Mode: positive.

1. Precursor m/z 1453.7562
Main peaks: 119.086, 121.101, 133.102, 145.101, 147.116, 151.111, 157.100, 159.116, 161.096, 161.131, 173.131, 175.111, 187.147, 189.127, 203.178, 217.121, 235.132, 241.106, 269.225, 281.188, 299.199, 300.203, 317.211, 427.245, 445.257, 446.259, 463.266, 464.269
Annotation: Fragments with one fitting formula: 159.116 C12H15+, 147.116 C11H15+, 145.101 C11H13+, 133.102 C10H13+, 121.101 C9H13+, 119.086 C9H11+. tR 3.8 min.

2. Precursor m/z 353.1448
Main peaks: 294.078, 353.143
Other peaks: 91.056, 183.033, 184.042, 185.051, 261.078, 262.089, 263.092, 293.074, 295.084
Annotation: The ion is C25H22P+. tR 4.4 min.

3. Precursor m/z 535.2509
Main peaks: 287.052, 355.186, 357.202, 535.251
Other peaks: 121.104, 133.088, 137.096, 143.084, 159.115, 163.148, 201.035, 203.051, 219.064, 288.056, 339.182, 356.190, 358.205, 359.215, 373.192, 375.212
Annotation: Likely formula C26H40O10 ([M+Na]+, ion C26H40NaO10+). (p = 0.81). tR 3.3 min.
Peak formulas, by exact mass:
201.035 C6H10NaO6+
203.051 C6H12NaO6+
287.052 C13H12NaO6+
339.182 C18H27O6+
355.186 C20H28NaO4+
357.202 C20H30NaO4+
535.251 precursor

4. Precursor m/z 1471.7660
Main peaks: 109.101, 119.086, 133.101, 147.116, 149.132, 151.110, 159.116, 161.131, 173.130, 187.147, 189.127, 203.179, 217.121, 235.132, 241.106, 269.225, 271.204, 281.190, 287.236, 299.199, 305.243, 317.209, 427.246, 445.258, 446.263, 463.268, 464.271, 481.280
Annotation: Fragments with one fitting formula: 149.132 C11H17+, 119.086 C9H11+, 109.101 C8H13+. tR 3.6 min.

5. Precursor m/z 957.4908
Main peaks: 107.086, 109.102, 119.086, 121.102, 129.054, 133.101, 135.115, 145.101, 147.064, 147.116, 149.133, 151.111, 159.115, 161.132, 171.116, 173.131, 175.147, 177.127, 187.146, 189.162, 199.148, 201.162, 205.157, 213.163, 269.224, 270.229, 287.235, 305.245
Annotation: Fragments with one fitting formula: 149.133 C11H17+, 147.116 C11H15+, 145.101 C11H13+, 133.101 C10H13+, 121.102 C9H13+, 119.086 C9H11+, 109.102 C8H13+, 107.086 C8H11+. tR 3.3 min.

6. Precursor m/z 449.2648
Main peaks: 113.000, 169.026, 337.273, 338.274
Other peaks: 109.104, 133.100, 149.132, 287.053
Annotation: Tentatively CCCCCC=CCC=CCCCCCCCC(=O)OCC(O)COP(=O)(O)OC or a related isomer (C22H41O7P, [M+H]+). Likely class: Glycerophospholipids. (p = 0.58). tR 6.2 min.
Peak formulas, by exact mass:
113.000 CH6O4P+
133.100 C10H13+
149.132 C11H17+
169.026 C4H10O5P+
337.273 C21H37O3+
Possible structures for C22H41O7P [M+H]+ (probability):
58% CCCCCC=CCC=CCCCCCCCC(=O)OCC(O)COP(=O)(O)OC
4% CCCCCC=CCC=CCCCCCCCC(=O)OC(CO)COP(=O)(O)OC (in silico)
38% not listed

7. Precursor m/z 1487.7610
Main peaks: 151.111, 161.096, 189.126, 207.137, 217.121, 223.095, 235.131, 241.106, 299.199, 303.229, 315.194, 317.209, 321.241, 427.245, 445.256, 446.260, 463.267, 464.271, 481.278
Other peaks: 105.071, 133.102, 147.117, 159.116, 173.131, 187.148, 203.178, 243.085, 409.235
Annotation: Fragments with one fitting formula: 147.117 C11H15+, 133.102 C10H13+, 105.071 C8H9+. tR 3.3 min.

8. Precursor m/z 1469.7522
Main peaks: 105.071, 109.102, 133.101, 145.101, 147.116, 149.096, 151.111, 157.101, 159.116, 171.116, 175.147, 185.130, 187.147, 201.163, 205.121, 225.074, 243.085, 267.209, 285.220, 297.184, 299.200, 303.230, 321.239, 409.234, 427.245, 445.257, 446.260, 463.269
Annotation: Fragments with one fitting formula: 157.101 C12H13+, 147.116 C11H15+, 145.101 C11H13+, 133.101 C10H13+, 109.102 C8H13+, 105.071 C8H9+. tR 3.5 min.

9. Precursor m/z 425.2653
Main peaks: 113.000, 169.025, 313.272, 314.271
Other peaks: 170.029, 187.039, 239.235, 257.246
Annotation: Tentatively CCCCCCCCCCCCCCCC(=O)OCC(O)COP(=O)(O)OC or a related isomer (C20H41O7P, [M+H]+). (p = 0.62). tR 6.6 min.
Peak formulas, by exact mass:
113.000 CH6O4P+
169.025 C4H10O5P+
239.235 C16H31O+
257.246 C16H33O2+
313.272 C19H37O3+
Possible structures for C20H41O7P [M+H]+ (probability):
62% CCCCCCCCCCCCCCCC(=O)OCC(O)COP(=O)(O)OC
5% CCCCCCCCCCCCCCCC(=O)OC(CO)COP(=O)(O)OC (in silico)
33% not listed

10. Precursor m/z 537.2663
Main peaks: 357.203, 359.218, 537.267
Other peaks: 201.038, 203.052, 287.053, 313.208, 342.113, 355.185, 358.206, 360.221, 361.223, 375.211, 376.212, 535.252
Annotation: Likely formula C26H42O10 ([M+Na]+, ion C26H42NaO10+). (p = 0.86). tR 3.3 min.
Peak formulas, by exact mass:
203.052 C6H12NaO6+
357.203 C20H30NaO4+
359.218 C20H32NaO4+
375.211 C20H32NaO5+
537.267 precursor

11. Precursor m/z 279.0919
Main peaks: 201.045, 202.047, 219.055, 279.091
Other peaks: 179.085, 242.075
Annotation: Likely Triphenylphosphine oxide, O=P(c1ccccc1)(c1ccccc1)c1ccccc1 (C18H15OP, [M+H]+). Likely class: Benzene and substituted derivatives. (p = 0.88). tR 4.5 min.
Peak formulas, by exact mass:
201.045 C12H10OP+ (piece *P(=O)(c1ccccc1)c1ccccc1)
279.091 precursor
Possible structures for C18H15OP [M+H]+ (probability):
88% Triphenylphosphine oxide, O=P(c1ccccc1)(c1ccccc1)c1ccccc1
12% not listed

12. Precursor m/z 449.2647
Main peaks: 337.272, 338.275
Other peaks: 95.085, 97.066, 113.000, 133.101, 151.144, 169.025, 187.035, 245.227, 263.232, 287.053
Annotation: Tentatively CCCCCC=CCC=CCCCCCCCC(=O)OCC(O)COP(=O)(O)OC or a related isomer (C22H41O7P, [M+H]+). (p = 0.59). tR 6.1 min.
Peak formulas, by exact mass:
95.085 C7H11+
97.066 C6H9O+
113.000 CH6O4P+
133.101 C10H13+
169.025 C4H10O5P+
187.035 C4H12O6P+
245.227 C18H29+
337.272 C21H37O3+
Possible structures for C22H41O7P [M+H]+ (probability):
59% CCCCCC=CCC=CCCCCCCCC(=O)OCC(O)COP(=O)(O)OC
4% CCCCCC=CCC=CCCCCCCCC(=O)OC(CO)COP(=O)(O)OC (in silico)
37% not listed

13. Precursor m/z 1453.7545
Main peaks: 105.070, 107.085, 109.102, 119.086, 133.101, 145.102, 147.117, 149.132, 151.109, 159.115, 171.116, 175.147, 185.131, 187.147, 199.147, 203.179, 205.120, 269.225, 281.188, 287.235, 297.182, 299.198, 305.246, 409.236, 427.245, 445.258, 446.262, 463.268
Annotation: Fragments with one fitting formula: 147.117 C11H15+, 145.102 C11H13+, 133.101 C10H13+, 119.086 C9H11+, 109.102 C8H13+, 107.085 C8H11+, 105.070 C8H9+. tR 3.7 min.

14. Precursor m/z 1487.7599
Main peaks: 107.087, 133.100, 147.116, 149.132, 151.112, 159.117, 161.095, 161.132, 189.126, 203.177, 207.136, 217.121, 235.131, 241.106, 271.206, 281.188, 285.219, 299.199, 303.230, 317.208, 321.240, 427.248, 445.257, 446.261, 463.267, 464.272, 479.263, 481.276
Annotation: Fragments with one fitting formula: 161.132 C12H17+, 159.117 C12H15+, 149.132 C11H17+, 107.087 C8H11+. tR 3.4 min.

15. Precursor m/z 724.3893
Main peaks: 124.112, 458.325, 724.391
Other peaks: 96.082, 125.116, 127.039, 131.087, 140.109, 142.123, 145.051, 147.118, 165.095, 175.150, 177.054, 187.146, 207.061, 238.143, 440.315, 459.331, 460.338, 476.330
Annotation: Tentative composition C37H58NO13+. (p = 0.58). tR 3.4 min.
Peak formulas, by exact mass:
124.112 C8H14N+
142.123 C8H16NO+
177.054 C10H9O3+
238.143 C13H20NO3+
440.315 C28H42NO3+
458.325 C28H44NO4+
459.331 C25H47O7+
724.391 precursor

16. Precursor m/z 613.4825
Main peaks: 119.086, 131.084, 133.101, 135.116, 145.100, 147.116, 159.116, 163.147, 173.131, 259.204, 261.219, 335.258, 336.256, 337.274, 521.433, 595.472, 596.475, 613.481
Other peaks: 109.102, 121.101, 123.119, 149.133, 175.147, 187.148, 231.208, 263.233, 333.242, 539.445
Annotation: Likely formula C39H64O5 ([M+H]+, ion C39H65O5+). (p = 0.92). tR 8.3 min.
Peak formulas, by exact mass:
109.102 C8H13+
119.086 C9H11+
121.101 C9H13+
131.084 C10H11+
133.101 C10H13+
135.116 C10H15+
145.100 C11H13+
147.116 C11H15+
149.133 C11H17+
159.116 C12H15+
163.147 C12H19+
175.147 C13H19+
187.148 C14H19+
259.204 C18H27O+
261.219 C18H29O+
333.242 C21H33O3+
335.258 C21H35O3+
337.274 C21H37O3+
521.433 C36H57O2+
539.445 C36H59O3+
595.472 C39H63O4+
613.481 precursor

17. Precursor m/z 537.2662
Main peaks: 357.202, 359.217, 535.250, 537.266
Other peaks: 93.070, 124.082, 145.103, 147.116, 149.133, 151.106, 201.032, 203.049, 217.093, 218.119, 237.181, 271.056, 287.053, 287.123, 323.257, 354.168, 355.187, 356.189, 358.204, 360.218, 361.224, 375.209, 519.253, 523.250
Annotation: Likely formula C26H42O10 ([M+Na]+, ion C26H42NaO10+). (p = 0.85). tR 3.3 min.
Peak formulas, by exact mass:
93.070 C7H9+
287.123 C15H20NaO4+
355.187 C20H28NaO4+
357.202 C20H30NaO4+
359.217 C20H32NaO4+
519.253 C26H40NaO9+
537.266 precursor

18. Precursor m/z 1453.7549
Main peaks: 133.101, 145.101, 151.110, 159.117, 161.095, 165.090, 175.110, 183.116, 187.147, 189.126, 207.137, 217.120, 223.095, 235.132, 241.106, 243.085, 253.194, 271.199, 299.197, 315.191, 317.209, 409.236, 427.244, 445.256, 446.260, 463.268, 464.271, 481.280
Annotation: Fragments with one fitting formula: 159.117 C12H15+, 145.101 C11H13+, 133.101 C10H13+. tR 3.8 min.

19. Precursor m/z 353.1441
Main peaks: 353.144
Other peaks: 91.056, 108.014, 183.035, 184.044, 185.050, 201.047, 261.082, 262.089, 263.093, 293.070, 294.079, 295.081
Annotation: The ion is C25H22P+. tR 4.3 min.

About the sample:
Species: Capsicum annuum
Instrument: maXis
Preparation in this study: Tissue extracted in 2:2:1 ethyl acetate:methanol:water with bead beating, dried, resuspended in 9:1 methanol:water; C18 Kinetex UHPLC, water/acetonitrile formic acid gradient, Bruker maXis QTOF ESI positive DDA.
Method: maXis QTOF, C18, positive mode
Material: leaf
Title: 3D Nightshade MaXis
